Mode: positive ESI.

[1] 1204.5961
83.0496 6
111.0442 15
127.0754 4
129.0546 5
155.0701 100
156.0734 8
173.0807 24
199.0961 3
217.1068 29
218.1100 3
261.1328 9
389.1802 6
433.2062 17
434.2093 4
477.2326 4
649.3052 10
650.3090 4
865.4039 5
Ion C54H94NO28+, likely [M+NH4]+ of C54H90O28; structure open. Eluted at 5.3 min.
Peak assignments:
83.0496: C5H7O+
111.0442: C6H7O2+
127.0754: C7H11O2+
129.0546: C6H9O3+
173.0807: C8H13O4+
217.1068: C10H17O5+
261.1328: C12H21O6+
389.1802: C18H29O9+
433.2062: C20H33O10+
865.4039: C40H65O20+

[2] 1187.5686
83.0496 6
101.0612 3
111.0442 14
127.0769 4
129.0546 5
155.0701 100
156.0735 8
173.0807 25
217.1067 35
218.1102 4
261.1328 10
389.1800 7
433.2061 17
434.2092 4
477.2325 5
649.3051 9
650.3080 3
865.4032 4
Ion formula probably C54H91O28+. Eluted at 5.3 min.
Peak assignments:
83.0496: C5H7O+
111.0442: C6H7O2+
129.0546: C6H9O3+
173.0807: C8H13O4+
217.1067: C10H17O5+
261.1328: C12H21O6+
389.1800: C18H29O9+
433.2061: C20H33O10+
477.2325: C22H37O11+
865.4032: C40H65O20+

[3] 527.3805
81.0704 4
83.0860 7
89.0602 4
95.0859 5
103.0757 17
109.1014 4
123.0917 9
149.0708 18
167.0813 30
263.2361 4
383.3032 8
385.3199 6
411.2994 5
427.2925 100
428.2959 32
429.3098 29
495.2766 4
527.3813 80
Small ions: 123.0917 C7H11N2+, 95.0859 C7H11+, 83.0860 C6H11+. Formula: undetermined. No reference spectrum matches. Eluted at 8.2 min.

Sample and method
Species: Homo sapiens
Instrument: Q Exactive
Preparation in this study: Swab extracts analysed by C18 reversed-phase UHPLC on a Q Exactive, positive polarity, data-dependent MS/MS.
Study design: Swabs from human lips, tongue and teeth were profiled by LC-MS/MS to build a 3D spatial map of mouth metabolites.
Method: C18 RP-UHPLC, Q Exactive, positive mode
Material: mouth swab
Dataset: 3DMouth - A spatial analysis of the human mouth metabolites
Tags: Human, Swab, Mouth, Teeth
